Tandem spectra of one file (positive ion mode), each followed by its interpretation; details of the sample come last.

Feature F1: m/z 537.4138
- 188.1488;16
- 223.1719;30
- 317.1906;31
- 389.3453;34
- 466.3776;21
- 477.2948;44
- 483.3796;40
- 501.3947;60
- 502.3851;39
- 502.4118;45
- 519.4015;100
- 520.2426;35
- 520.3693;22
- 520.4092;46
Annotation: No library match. No formula scored well. Mass differences fit 2 H2O to 501.3947. RT 67 s.

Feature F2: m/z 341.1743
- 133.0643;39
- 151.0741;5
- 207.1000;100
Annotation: Ion formula probably C21H25O4+. Another ion of the same compound would help confirm this. RT 74 s.

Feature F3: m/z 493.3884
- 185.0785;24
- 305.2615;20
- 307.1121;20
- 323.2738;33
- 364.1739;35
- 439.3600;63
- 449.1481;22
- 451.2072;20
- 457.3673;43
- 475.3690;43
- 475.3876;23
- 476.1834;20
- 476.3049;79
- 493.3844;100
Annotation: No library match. No formula scored well. Mass differences fit 2 H2O to 457.3673, 3 H2O to 439.3600. RT 64 s.

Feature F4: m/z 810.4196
- 263.1270;15 [C15H19O4+]
- 397.2007;100 [C24H29O5+]
- 414.2271;5 [C24H32NO5+]
Annotation: Ion formula probably C48H60NO10+. Another ion of the same compound would help confirm this. RT 70 s.

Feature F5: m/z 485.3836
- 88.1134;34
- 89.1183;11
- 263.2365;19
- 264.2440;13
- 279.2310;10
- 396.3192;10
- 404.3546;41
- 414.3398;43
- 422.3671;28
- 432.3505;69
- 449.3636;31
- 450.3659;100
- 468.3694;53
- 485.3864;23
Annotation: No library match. No formula scored well. Mass differences fit 2 H2O to 449.3636. RT 74 s.

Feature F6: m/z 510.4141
- 263.1338;11
- 343.2644;16
- 359.2832;11
- 361.2730;8
- 381.2746;10
- 395.1037;9
- 429.3686;17
- 439.3568;38 [C30H47O2+ (loss of H9NO3)]
- 451.1728;38
- 457.3667;94 [C30H49O3+ (loss of 2 H2O + NH3)]
- 475.3801;100 [C30H51O4+ (loss of H2O + NH3)]
- 493.2046;11
- 493.2269;12
- 493.3821;33
Annotation: Ion formula probably C30H56NO5+. RT 65 s.
Candidates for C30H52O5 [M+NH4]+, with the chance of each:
- CC(CCC(O)C(C)(C)O)C1CCC2(C)C3=C(CC(O)C12C)C1(C)CC(O)C(O)C(C)(C)C1CC3, p=20%
- something else, p=80%

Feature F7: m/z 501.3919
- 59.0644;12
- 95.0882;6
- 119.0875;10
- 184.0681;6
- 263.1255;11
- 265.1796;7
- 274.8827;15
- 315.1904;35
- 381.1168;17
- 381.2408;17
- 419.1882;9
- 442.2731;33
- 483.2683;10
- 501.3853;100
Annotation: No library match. No formula scored well. RT 66 s.

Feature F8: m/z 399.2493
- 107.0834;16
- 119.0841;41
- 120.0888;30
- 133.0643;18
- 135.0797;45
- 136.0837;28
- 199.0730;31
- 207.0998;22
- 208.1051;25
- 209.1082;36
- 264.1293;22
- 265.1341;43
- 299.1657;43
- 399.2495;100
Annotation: Ion formula probably C18H40O7P+. A better scan would help confirm this. RT 71 s.

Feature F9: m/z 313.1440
- 91.0544;65 [C7H7+]
- 149.0229;100 [C8H5O3+]
- 205.0837;25
- 313.1442;20 [C19H21O4+ precursor]
Annotation: [M+H]+ of C19H20O4; probably Benzyl butyl phthalate, CCCCOC(=O)c1ccccc1C(=O)OCc1ccccc1 or a near isomer. RT 63 s.
Candidates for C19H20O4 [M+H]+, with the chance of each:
- Benzyl butyl phthalate, CCCCOC(=O)c1ccccc1C(=O)OCc1ccccc1, p=45%
- something else, p=55%

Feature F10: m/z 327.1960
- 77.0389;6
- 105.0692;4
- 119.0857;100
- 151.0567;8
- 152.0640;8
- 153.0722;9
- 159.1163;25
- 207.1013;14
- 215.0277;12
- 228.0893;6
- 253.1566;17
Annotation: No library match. No formula scored well. By mass alone: 119.0857 C9H11+, 77.0389 C6H5+. RT 71 s.

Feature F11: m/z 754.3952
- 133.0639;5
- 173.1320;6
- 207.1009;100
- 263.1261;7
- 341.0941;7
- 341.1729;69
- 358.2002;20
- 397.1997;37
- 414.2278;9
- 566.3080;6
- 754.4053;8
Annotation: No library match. Candidate ion formulas, none certain: C45H56NO9+ 0.12. RT 75 s.

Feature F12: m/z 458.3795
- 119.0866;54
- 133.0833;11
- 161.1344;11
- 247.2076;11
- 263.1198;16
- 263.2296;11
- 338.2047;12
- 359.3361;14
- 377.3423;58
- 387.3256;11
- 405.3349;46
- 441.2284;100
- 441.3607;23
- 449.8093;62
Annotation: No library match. No formula scored well. By mass alone: 119.0866 C9H11+. RT 66 s.

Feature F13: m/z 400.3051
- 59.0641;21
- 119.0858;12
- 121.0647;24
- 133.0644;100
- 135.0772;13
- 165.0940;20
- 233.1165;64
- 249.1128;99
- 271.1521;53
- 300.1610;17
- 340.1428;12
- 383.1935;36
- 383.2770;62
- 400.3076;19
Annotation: The ion is C22H42NO5+. A better scan would help confirm this. RT 76 s.

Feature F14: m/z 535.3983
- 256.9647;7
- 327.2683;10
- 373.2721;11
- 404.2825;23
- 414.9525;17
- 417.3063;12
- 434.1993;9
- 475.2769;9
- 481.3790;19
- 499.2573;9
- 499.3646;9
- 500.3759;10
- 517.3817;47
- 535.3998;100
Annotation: Ion formula probably C30H56NaO6+. Another ion of the same compound would help confirm this. RT 65 s.

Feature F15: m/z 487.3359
- 69.0695;2 [C5H9+]
- 281.2474;2 [C18H33O2+]
- 339.1170;2
- 416.3645;17
- 469.3311;25 [C28H46NaO4+ (loss of H2O)]
- 470.1830;19
- 487.3394;100 [C28H48NaO5+ precursor]
Annotation: Ion formula probably C28H48NaO5+. Another ion of the same compound would help confirm this. RT 66 s.

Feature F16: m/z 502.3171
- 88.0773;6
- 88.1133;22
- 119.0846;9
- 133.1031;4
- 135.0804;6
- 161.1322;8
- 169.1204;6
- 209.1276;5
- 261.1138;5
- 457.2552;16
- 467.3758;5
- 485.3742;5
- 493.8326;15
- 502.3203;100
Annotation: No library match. No formula scored well. By mass alone: 161.1322 C12H17+, 88.1133 C5H14N+. RT 65 s.

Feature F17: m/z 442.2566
- 119.0881;17
- 129.0517;6
- 133.0643;8 [C9H9O+]
- 135.0857;10
- 145.1059;7
- 199.1151;4
- 207.0990;7
- 263.1263;70 [C15H19O4+]
- 397.2018;100 [C24H29O5+ (loss of C2H7N)]
- 442.2547;27 [C26H36NO5+ precursor]
Annotation: Ion formula probably C26H36NO5+. RT 72 s.

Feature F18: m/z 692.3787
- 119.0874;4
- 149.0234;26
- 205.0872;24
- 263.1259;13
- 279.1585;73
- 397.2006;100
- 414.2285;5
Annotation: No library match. Candidate ion formulas, none certain: C40H54NO9+ 0.12. RT 72 s.

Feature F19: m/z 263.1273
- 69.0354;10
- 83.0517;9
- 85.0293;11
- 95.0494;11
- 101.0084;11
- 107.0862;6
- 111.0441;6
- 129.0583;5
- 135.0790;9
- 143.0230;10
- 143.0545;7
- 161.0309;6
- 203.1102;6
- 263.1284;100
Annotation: Ion formula probably C15H19O4+. May be an in-source fragment. RT 63 s.

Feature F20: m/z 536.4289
- 163.1469;7
- 205.1577;8 [C14H21O+]
- 223.1700;29 [C14H23O2+]
- 277.2171;14 [C18H29O2+]
- 281.0515;5
- 393.0843;6
- 405.3058;5
- 449.1517;19
- 465.3765;19
- 483.3766;12
- 501.3907;100 [C32H53O4+ (loss of H2O + NH3)]
- 518.3839;6
- 519.2305;6
- 519.4008;9 [C32H55O5+ (loss of NH3)]
Annotation: Ion formula probably C32H58NO5+. A better scan would help confirm this. RT 62 s.

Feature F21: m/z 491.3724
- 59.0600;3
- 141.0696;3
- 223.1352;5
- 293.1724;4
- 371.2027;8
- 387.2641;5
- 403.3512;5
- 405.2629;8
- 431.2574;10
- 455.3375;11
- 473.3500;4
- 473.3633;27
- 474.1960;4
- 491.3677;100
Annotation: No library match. No formula scored well. Mass differences fit H2O to 473.3633. By mass alone: 141.0696 C11H9+, 59.0600 C2H7N2+. RT 64 s.

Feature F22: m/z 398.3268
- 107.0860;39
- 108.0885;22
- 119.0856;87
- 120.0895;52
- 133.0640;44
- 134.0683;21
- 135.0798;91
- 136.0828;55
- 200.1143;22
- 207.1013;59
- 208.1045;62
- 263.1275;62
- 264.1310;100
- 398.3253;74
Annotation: Ion formula probably C23H44NO4+. RT 69 s.

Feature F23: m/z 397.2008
- 101.0239;6 [C4H5O3+]
- 107.0863;19 [C8H11+]
- 119.0857;38 [C9H11+]
- 129.0539;5 [C6H9O3+]
- 133.0643;24 [C9H9O+]
- 135.0804;52 [C9H11O+]
- 145.1012;5 [C11H13+]
- 149.0956;6 [C10H13O+]
- 157.1010;5 [C12H13+]
- 171.1173;5 [C13H15+]
- 199.1118;9 [C14H15O+]
- 207.1008;42 [C12H15O3+]
- 263.1277;38 [C15H19O4+]
- 397.2013;100 [C24H29O5+ precursor]
Annotation: Ion formula probably C24H29O5+. RT 71 s.
Candidates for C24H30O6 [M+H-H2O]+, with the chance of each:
- Dimethyldibenzylidene sorbitol, Cc1ccc(C2OC3COC(c4ccc(C)c(C)c4)OC3C(C(O)CO)O2)cc1C, p=10%
- Cc1cc(C)cc(C2OC3COC(c4cc(C)cc(C)c4)OC3C(C(O)CO)O2)c1, p=3%
- something else, p=87%

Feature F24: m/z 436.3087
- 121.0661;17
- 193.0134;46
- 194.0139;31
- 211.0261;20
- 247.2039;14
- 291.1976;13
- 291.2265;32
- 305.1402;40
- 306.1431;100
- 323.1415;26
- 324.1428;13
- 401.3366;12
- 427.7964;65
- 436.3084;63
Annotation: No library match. No formula scored well. By mass alone: 121.0661 C8H9O+. RT 76 s.

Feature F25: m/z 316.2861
- 57.0714;8
- 71.0872;6
- 81.0711;6 [C6H9+]
- 83.0852;5 [C6H11+]
- 95.0861;6 [C7H11+]
- 97.1018;6 [C7H13+]
- 141.1272;7 [C9H17O+]
- 155.1402;5
- 245.2267;14 [C18H29+ (loss of H9NO3)]
- 253.2491;8
- 263.2355;21 [C18H31O+ (loss of 2 H2O + NH3)]
- 281.2471;100 [C18H33O2+ (loss of H2O + NH3)]
- 299.2584;98 [C18H35O3+ (loss of NH3)]
- 316.2845;8 [C18H38NO3+ precursor]
Annotation: Ion formula probably C18H38NO3+. RT 64 s.

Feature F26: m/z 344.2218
- 103.0379;11 [C4H7O3+]
- 119.0856;100 [C9H11+]
- 207.1014;7 [C12H15O3+]
- 215.0252;4
- 327.0783;55
- 327.1973;20 [C21H27O3+ (loss of NH3)]
Annotation: Ion formula probably C21H30NO3+. Another ion of the same compound would help confirm this. RT 71 s.

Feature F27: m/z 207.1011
- 77.0421;4
- 79.0561;13
- 91.0564;14
- 103.0557;5
- 105.0717;22
- 107.0854;8 [C8H11+]
- 133.0645;85 [C9H9O+ (loss of C3H6O2)]
- 151.0751;7 [C9H11O2+ (loss of C3H4O)]
- 207.1021;100 [C12H15O3+ precursor]
Annotation: Ion formula probably C12H15O3+. This spectrum alone may not be enough to confirm it. RT 73 s.

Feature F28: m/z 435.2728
- 193.0134;87 [C9H5O5+]
- 211.0222;16
- 305.1391;100 [C17H21O5+]
- 323.1487;11 [C17H23O6+]
- 418.2148;6
- 435.2688;22
Annotation: C25H39O6+; most likely C25H38O6 as [M+H]+. No structure assigned. Class: Benzene and substituted derivatives. RT 72 s.
Candidates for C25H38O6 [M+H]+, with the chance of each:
- 2,5-bis(octoxycarbonyl)benzoic acid, CCCCCCCCOC(=O)c1ccc(C(=O)OCCCCCCCC)c(C(=O)O)c1, p=10%
- 2,5-bis(2-ethylhexoxycarbonyl)benzoic acid, CCCCC(CC)COC(=O)c1ccc(C(=O)OCC(CC)CCCC)c(C(=O)O)c1, p=9%
- 2,4-Di-(2-ethylhexyl) trimellitate, CCCCC(CC)COC(=O)c1ccc(C(=O)O)c(C(=O)OCC(CC)CCCC)c1, p=6%
- 3,4-bis(2-ethylhexoxycarbonyl)benzoic acid, CCCCC(CC)COC(=O)c1ccc(C(=O)O)cc1C(=O)OCC(CC)CCCC, p=3%
- something else, p=72%

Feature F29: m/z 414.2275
- 119.0860;17 [C9H11+]
- 133.0648;9 [C9H9O+]
- 135.0806;16 [C9H11O+]
- 199.1112;5 [C14H15O+]
- 207.1017;11 [C12H15O3+]
- 263.1283;44 [C15H19O4+]
- 397.2010;100 [C24H29O5+ (loss of NH3)]
Annotation: C24H32NO5+; most likely C24H28O5 as [M+NH4]+. No structure assigned. RT 71 s.

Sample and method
Organism: Homo sapiens
Time: visit 3
Clinical group: metabolic syndrome
Material: plasma
Study: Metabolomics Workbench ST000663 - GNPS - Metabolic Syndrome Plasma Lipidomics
